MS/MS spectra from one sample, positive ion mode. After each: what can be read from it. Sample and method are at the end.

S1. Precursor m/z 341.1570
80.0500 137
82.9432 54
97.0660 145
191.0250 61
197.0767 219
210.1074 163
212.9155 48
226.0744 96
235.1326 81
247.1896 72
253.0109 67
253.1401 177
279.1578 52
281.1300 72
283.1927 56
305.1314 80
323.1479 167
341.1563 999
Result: Formula candidates: C11H26N4O6P+ 0.13. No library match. RT 509 s.

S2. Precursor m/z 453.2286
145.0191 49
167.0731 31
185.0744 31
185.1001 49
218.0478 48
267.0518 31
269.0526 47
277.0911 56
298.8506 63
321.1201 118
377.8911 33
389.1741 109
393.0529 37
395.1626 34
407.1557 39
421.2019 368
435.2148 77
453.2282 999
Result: Ion formula probably C25H30FN4O3+. Confidence 0.55. RT 461 s.
Peaks:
185.0744 C13H10F+
267.0518 C13H7N4O3+ loss of C12H23F
321.1201 C19H17N2O3+ loss of C6H13FN2
389.1741 C23H22FN4O+ loss of C2H8O2
421.2019 C24H26FN4O2+ loss of CH4O
435.2148 C25H28FN4O2+ loss of H2O
453.2282 C25H30FN4O3+ precursor

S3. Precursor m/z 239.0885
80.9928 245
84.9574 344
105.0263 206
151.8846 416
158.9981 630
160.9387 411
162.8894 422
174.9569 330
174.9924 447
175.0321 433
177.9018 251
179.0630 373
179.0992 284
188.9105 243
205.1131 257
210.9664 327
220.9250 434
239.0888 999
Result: Formula: undetermined. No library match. RT 432 s.

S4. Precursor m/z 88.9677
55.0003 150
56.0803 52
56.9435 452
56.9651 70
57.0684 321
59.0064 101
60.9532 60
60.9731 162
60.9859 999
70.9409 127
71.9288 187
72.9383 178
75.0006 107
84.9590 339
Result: Reads as inorganic or metal-containing ion. Confidence 0.80. RT 442 s.

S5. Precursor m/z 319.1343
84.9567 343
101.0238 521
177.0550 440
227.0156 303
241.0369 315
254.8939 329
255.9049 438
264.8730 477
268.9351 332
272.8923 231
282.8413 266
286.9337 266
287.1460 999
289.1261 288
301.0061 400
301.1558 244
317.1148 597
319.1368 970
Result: Formula: undetermined. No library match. RT 489 s.

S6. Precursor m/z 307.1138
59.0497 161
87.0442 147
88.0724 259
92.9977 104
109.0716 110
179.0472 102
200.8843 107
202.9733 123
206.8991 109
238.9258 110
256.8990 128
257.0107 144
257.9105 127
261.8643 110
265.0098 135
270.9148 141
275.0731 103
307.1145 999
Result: Formula: undetermined. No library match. RT 482 s.

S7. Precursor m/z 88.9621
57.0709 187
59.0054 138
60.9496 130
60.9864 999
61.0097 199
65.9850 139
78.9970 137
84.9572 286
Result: Reads as inorganic or metal-containing ion. This scan alone may not settle the call. Confidence 0.69. RT 437 s.

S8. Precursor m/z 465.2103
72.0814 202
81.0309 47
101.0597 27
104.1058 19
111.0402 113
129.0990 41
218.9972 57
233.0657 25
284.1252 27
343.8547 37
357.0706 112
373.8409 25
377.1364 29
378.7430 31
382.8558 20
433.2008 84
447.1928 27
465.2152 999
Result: Formula: undetermined. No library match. RT 503 s.

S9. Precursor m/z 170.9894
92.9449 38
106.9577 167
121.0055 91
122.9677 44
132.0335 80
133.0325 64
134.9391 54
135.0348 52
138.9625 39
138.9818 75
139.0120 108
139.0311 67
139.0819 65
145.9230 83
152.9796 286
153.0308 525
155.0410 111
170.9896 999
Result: Ion formula C4H4NaO6+; adduct and structure open. This scan alone may not settle the call. RT 448 s.

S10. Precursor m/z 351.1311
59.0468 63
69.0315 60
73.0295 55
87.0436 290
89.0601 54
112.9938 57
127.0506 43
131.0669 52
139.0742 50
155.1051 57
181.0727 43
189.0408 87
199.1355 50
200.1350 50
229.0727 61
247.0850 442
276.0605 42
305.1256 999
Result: Mass differences fit CH2O2 to 305.1256. Formula: undetermined. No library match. RT 460 s.

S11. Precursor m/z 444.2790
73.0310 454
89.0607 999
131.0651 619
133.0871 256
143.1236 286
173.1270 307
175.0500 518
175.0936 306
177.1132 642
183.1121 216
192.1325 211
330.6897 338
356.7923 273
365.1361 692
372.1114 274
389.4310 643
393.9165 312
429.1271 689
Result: Formula: undetermined. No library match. RT 501 s.

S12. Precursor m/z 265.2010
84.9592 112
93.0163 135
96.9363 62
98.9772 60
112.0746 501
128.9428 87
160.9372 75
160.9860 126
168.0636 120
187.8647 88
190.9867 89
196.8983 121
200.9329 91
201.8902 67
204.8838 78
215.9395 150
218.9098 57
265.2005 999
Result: Formula: undetermined. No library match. RT 445 s.

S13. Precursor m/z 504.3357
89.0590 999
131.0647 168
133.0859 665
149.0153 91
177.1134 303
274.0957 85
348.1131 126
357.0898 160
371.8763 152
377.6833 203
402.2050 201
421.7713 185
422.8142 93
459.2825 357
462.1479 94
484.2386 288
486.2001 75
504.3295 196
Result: Ion formula probably C22H50NO11+. This spectrum alone may not be enough to confirm it. Confidence 0.52. RT 507 s.
Peaks:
89.0590 C4H9O2+
133.0859 C6H13O3+
177.1134 C11H15NO+•

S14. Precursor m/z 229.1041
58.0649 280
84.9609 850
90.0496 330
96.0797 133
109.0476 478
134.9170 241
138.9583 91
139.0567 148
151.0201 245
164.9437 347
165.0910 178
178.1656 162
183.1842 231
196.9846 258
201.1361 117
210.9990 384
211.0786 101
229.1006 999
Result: Formula: undetermined. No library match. RT 475 s.

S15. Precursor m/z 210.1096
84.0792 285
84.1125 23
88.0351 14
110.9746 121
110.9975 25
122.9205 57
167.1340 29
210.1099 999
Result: Ion formula C9H17NNaO3+; adduct and structure open. Another ion of the same compound would help confirm this. RT 507 s.

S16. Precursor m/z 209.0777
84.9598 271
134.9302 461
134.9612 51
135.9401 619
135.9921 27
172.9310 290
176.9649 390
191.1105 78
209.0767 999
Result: Ion formula probably C9H14NaO4+. Another ion of the same compound would help confirm this. Much of the strong signal is not assigned to this ion. RT 450 s.

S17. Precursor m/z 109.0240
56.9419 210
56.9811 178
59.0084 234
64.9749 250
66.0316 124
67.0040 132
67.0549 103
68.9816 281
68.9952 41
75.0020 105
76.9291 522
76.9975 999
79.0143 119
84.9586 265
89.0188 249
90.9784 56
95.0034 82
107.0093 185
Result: Mass differences fit HF to 89.0188, CH2O to 79.0143, CH4O to 76.9975. Formula: undetermined. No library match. RT 458 s.

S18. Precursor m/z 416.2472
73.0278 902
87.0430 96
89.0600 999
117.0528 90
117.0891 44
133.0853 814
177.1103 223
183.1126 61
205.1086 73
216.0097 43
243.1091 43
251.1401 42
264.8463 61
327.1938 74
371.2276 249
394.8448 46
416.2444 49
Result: Ion C17H38NO10+, likely [M+NH4]+ of C17H34O10; structure open. Confidence 0.82. RT 497 s.
Chance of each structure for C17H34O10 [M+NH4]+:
O=COCCOCCOCCOCCOCCOCCOCCOCCO (in silico), p=20%
not listed, p=80%
Peaks:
73.0278 C3H5O2+
87.0430 C4H7O2+
89.0600 C4H9O2+
133.0853 C6H13O3+
177.1103 C8H17O4+
371.2276 C16H35O9+ loss of CH3NO
416.2444 C17H38NO10+ precursor

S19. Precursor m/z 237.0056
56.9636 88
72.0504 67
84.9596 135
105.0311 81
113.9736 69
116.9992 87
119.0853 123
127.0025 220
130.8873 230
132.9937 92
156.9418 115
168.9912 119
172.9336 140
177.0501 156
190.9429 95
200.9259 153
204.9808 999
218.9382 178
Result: Formula: undetermined. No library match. RT 480 s.

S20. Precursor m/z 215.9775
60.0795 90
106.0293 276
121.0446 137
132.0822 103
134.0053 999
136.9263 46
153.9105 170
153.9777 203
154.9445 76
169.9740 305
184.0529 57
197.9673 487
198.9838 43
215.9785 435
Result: [M+H]+ of C7H5NO3S2; a weak lead is 2-Benzothiazolesulfonic acid, O=S(=O)(O)c1nc2ccccc2s1 or something close to it. Confidence 0.56. RT 438 s.
Chance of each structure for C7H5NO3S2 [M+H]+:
2-Benzothiazolesulfonic acid, O=S(=O)(O)c1nc2ccccc2s1, p=46%
not listed, p=54%
Peaks:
106.0293 C6H4NO+ loss of CH2O2S2
134.0053 C7H4NS+ loss of H2O3S
153.9777 C6H4NS2+ loss of CH2O3
197.9673 C7H4NO2S2+ loss of H2O
215.9785 C7H6NO3S2+ precursor

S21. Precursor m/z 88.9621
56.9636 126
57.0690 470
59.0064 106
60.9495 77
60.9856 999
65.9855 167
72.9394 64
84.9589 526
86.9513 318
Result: Reads as inorganic or metal-containing ion. Confidence 0.80. RT 494 s.

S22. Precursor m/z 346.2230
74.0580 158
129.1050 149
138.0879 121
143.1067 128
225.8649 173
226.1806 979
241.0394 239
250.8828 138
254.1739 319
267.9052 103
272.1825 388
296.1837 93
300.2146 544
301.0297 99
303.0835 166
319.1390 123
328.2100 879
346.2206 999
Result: Formula candidates: C17H32NO6+ 0.86. The first would be C17H31NO6 as [M+H]+. Assuming C17H32NO6+: fragment formulas: 328.2100 C17H30NO5+, 300.2146 C16H30NO4+, 296.1837 C16H26NO4+, 254.1739 C14H24NO3+, 226.1806 C13H24NO2+, 143.1067 C8H15O2+. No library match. RT 448 s.

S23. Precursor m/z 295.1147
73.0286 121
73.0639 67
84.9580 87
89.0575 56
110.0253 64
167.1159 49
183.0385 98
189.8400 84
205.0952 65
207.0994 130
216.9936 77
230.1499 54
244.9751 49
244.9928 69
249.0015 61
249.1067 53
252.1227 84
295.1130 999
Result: Formula: undetermined. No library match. RT 460 s.

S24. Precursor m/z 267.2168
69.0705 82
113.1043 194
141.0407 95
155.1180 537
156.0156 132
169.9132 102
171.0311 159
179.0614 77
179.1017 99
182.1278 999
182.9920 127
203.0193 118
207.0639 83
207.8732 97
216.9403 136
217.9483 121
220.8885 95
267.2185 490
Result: Formula: undetermined. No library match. RT 438 s.

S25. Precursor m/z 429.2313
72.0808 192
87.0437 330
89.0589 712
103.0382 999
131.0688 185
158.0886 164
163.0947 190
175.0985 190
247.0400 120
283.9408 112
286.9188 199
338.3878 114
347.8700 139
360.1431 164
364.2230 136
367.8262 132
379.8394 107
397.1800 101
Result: Ion formula probably C18H37O11+. Confidence 0.53. RT 485 s.
Peaks:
87.0437 C4H7O2+
89.0589 C4H9O2+
103.0382 C4H7O3+
131.0688 C6H11O3+

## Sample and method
Sample origin: Mus musculus
Mass spectrometer: 6545 Q-TOF LC/MS
Preparation in this study: BALF extracted with chloroform-methanol-water (1:3:1); LC-MS/MS on Agilent 6545 Q-TOF, Poroshell 120 SB-C18 column (2.1x100 mm, 2.7 um), positive mode.
Health: ARDS model
Extract: chloroform-methanol-water (1:3:1)
Treatment: sham (no EV treatment)
Latitude and longitude as deposited: 40.00 N, 83.02 W
Material: bronchoalveolar lavage fluid
Title: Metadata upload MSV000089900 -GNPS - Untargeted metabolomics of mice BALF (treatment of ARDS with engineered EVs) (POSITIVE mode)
